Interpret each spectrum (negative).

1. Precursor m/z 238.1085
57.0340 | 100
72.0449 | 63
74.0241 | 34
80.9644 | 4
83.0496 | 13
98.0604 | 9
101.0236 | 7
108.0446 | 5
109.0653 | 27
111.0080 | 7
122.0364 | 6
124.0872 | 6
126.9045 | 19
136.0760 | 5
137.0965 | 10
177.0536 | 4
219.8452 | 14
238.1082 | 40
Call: Tentatively the lipid FA 10:3;O amide of glycine (C12H17NO4, [M-H]-). CE 30.
Annotated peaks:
238.1082 C12H16NO4- precursor
137.0965 C9H13O-
136.0760 C8H10NO-
111.0080 C5H3O3-
109.0653 C7H9O-
108.0446 C6H6NO-
101.0236 C4H5O3-
98.0604 C5H8NO-
83.0496 C5H7O-
74.0241 C2H4NO2-
72.0449 C3H6NO-
57.0340 C3H5O-

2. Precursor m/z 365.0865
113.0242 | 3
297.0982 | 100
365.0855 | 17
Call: Candidate ion formulas, none certain: C17H17O9- (92% of fragment height). CE 15.

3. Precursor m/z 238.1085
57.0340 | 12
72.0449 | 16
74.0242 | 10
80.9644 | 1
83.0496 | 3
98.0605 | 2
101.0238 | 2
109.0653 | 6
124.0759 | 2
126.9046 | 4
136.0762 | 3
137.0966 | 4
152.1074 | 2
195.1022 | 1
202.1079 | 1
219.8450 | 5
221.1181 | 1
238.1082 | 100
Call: Ion C12H16NO4-, likely [M-H]- of C12H17NO4; structure open. CE 20.
Annotated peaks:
238.1082 C12H16NO4- precursor
195.1022 C11H15O3-
152.1074 C9H14NO-
137.0966 C9H13O-
136.0762 C8H10NO-
124.0759 C7H10NO-
109.0653 C7H9O-
101.0238 C4H5O3-
98.0605 C5H8NO-
83.0496 C5H7O-
74.0242 C2H4NO2-
72.0449 C3H6NO-
57.0340 C3H5O-

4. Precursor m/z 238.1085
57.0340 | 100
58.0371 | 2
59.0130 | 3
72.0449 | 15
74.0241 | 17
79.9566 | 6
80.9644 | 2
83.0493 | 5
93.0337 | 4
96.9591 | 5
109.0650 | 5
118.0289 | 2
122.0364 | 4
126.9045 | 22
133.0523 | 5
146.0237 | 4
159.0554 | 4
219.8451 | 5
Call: Tentatively the lipid FA 10:3;O amide of glycine (C12H17NO4, [M-H]-). CE 50.
Annotated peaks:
109.0650 C7H9O-
93.0337 C6H5O-
83.0493 C5H7O-
74.0241 C2H4NO2-
72.0449 C3H6NO-
57.0340 C3H5O-

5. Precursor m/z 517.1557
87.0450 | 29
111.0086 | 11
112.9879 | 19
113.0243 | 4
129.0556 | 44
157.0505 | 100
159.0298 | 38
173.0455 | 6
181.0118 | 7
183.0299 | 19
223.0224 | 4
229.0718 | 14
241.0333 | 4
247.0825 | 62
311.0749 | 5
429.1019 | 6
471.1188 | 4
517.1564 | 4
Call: Small ions: 111.0086 C5H3O3-, 87.0450 C4H7O2-. CE 25.

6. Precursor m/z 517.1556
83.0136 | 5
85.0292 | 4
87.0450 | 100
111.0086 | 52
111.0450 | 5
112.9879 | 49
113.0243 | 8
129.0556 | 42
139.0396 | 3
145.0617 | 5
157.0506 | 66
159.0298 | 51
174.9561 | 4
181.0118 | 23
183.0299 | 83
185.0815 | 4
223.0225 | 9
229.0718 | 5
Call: Small ions: 113.0243 C5H5O3-, 111.0086 C5H3O3-, 87.0450 C4H7O2-, 83.0136 C4H3O2-. Candidate ion formulas, none certain: C26H29O9S- (97% of fragment height). CE 40.

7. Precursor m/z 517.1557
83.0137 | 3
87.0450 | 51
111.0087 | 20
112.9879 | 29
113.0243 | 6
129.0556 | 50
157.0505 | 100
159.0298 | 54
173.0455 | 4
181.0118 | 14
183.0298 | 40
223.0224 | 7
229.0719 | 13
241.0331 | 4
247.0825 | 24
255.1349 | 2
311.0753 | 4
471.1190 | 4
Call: Small ions: 113.0243 C5H5O3-, 111.0087 C5H3O3-, 87.0450 C4H7O2-. CE 30.

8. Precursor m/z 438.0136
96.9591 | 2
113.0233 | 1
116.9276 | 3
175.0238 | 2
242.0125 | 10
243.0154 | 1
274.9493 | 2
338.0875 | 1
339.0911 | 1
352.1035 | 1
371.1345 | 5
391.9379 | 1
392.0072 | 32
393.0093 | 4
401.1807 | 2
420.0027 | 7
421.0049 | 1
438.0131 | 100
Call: Neutral losses: H2O to 420.0027, CH2O2 to 392.0072. Candidate ion formulas, none certain: C17H12NO11S- (58% of fragment height). CE 10.

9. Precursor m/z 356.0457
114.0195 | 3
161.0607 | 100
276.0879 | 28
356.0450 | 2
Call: Neutral losses: SO3 to 276.0879. Candidate ion formulas, none certain: C14H14NO8S- (100% of fragment height). Top candidate: [M-H]- of C14H15NO8S. If C14H14NO8S-: assigned ions: 276.0879 C14H14NO5-, 161.0607 C10H9O2-. CE 30.

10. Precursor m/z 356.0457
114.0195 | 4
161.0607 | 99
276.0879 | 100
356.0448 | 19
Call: Neutral losses: SO3 to 276.0879. Candidate ion formulas, none certain: C14H14NO8S- (92% of fragment height). Top candidate: [M-H]- of C14H15NO8S. If C14H14NO8S-: fragments: 276.0879 C14H14NO5-, 161.0607 C10H9O2-. CE 25.

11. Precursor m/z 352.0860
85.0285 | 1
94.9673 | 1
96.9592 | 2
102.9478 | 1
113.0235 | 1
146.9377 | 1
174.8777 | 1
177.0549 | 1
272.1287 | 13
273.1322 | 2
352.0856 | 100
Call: Ion C16H18NO6S-, likely [M-H]- of C16H19NO6S; structure open. CE 30.
Annotated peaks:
352.0856 C16H18NO6S- precursor
272.1287 C16H18NO3-
177.0549 C10H9O3-
113.0235 C5H5O3-
96.9592 HO4S-
85.0285 C4H5O2-

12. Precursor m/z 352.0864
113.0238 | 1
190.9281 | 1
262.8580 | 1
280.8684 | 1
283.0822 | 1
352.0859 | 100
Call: Ion formula probably C16H18NO6S-. A better scan would help confirm this. CE 10.

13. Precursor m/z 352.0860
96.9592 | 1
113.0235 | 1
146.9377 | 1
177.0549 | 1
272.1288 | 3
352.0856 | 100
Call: Ion C16H18NO6S-, likely [M-H]- of C16H19NO6S; structure open. A better scan would help confirm this. CE 25.
Annotated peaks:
352.0856 C16H18NO6S- precursor
272.1288 C16H18NO3-
177.0549 C10H9O3-
113.0235 C5H5O3-
96.9592 HO4S-

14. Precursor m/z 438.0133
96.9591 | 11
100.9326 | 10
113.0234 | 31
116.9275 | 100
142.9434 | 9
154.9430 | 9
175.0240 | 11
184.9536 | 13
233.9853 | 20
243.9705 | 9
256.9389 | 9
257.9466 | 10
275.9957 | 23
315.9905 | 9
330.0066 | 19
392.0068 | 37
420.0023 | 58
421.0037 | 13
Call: Neutral losses: H2O to 420.0023, CH2O2 to 392.0068, C6H12O6 to 257.9466. CE 25.

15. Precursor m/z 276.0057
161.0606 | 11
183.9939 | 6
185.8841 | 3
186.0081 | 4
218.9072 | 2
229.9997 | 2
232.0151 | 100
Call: Neutral losses: CO2 to 232.0151. CE 25.

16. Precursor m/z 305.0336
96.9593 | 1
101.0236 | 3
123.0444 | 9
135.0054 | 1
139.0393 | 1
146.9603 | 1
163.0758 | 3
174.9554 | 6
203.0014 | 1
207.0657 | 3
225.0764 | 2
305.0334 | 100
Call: Tentatively O=C(O)CCC(O)Cc1cc(O)cc(OS(=O)(=O)O)c1 or a related isomer (C11H14O8S, [M-H]-). CE 20.
Candidates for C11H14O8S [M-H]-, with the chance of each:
34% O=C(O)CCC(O)Cc1cc(O)cc(OS(=O)(=O)O)c1
4% 4-Hydroxy-5-(3',4'-dihydroxyphenyl)-valeric acid 4'-sulfate, O=C(O)CCC(O)Cc1ccc(OS(=O)(=O)O)c(O)c1
62% other
Annotated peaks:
305.0334 C11H13O8S- precursor
225.0764 C11H13O5-
207.0657 C11H11O4-
203.0014 C7H7O5S-
174.9554 CH3O8S-
163.0758 C10H11O2-
139.0393 C7H7O3-
123.0444 C7H7O2-
101.0236 C4H5O3-
96.9593 HO4S-

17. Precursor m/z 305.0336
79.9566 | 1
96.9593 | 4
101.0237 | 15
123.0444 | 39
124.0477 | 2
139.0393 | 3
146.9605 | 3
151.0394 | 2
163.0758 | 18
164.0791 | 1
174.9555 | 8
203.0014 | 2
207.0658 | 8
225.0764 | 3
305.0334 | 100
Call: Tentatively O=C(O)CCC(O)Cc1cc(O)cc(OS(=O)(=O)O)c1 or a related isomer (C11H14O8S, [M-H]-). CE 25.
Candidates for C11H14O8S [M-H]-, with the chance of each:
34% O=C(O)CCC(O)Cc1cc(O)cc(OS(=O)(=O)O)c1
4% 4-Hydroxy-5-(3',4'-dihydroxyphenyl)-valeric acid 4'-sulfate, O=C(O)CCC(O)Cc1ccc(OS(=O)(=O)O)c(O)c1
62% other
Annotated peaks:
305.0334 C11H13O8S- precursor
225.0764 C11H13O5-
207.0658 C11H11O4-
203.0014 C7H7O5S-
174.9555 CH3O8S-
163.0758 C10H11O2-
151.0394 C8H7O3-
139.0393 C7H7O3-
123.0444 C7H7O2-
101.0237 C4H5O3-
96.9593 HO4S-

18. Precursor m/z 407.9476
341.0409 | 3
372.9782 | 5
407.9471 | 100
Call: Likely inorganic or metal-containing ion. A better scan would help confirm this. CE 10.

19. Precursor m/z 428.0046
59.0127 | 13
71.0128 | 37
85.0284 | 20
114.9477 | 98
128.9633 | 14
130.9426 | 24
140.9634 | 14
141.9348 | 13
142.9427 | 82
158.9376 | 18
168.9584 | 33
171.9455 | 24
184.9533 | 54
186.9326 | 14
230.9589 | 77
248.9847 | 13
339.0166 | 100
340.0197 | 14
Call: Small ions: 71.0128 C3H3O2-, 59.0127 C2H3O2-. CE 50.

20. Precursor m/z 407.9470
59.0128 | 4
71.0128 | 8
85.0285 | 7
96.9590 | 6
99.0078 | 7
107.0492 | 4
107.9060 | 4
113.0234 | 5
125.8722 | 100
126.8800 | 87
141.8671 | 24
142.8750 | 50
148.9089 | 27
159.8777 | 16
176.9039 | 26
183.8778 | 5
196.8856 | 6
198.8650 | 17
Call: Likely inorganic or metal-containing ion. CE 50.

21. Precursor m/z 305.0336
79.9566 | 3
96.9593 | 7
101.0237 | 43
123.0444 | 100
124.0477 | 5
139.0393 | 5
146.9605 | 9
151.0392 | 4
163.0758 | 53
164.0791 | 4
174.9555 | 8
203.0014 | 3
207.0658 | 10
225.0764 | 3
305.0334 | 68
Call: Tentatively O=C(O)CCC(O)Cc1cc(O)cc(OS(=O)(=O)O)c1 or a related isomer (C11H14O8S, [M-H]-). CE 30.
Candidates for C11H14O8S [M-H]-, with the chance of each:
34% O=C(O)CCC(O)Cc1cc(O)cc(OS(=O)(=O)O)c1
4% 4-Hydroxy-5-(3',4'-dihydroxyphenyl)-valeric acid 4'-sulfate, O=C(O)CCC(O)Cc1ccc(OS(=O)(=O)O)c(O)c1
62% other
Annotated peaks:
305.0334 C11H13O8S- precursor
207.0658 C11H11O4-
174.9555 CH3O8S-
163.0758 C10H11O2-
139.0393 C7H7O3-
123.0444 C7H7O2-
101.0237 C4H5O3-
96.9593 HO4S-

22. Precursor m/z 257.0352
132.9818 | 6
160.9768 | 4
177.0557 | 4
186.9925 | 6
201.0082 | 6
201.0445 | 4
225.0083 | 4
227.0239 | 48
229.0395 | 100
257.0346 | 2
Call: Neutral losses: CO to 229.0395, CH2O to 227.0239. Candidate ion formulas, none certain: C8H9N4O4S- (88% of fragment height). Top candidate: [M-H]- of C8H10N4O4S. If C8H9N4O4S-: peaks explained: 229.0395 C7H9N4O3S-, 227.0239 C7H7N4O3S-, 201.0445 C6H9N4O2S-, 201.0082 C5H5N4O3S-, 186.9925 C4H3N4O3S-. CE 40.

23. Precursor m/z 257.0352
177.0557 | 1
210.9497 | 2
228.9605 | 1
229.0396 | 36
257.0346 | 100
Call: Neutral losses: CO to 229.0396. Candidate ion formulas, none certain: C8H9N4O4S- (63% of fragment height). Top candidate: [M-H]- of C8H10N4O4S. CE 20.

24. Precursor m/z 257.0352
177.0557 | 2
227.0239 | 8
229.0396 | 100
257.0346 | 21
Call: Neutral losses: CO to 229.0396. Candidate ion formulas, none certain: C8H9N4O4S- (94% of fragment height). Top candidate: [M-H]- of C8H10N4O4S. If C8H9N4O4S-: fragment formulas: 229.0396 C7H9N4O3S-, 227.0239 C7H7N4O3S-. CE 30.

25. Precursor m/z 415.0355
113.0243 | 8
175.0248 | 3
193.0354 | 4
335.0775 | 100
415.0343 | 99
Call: Neutral losses: SO3 to 335.0775. Small ions: 113.0243 C5H5O3-. CE 20.

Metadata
Source given for the study: Homo sapiens
Data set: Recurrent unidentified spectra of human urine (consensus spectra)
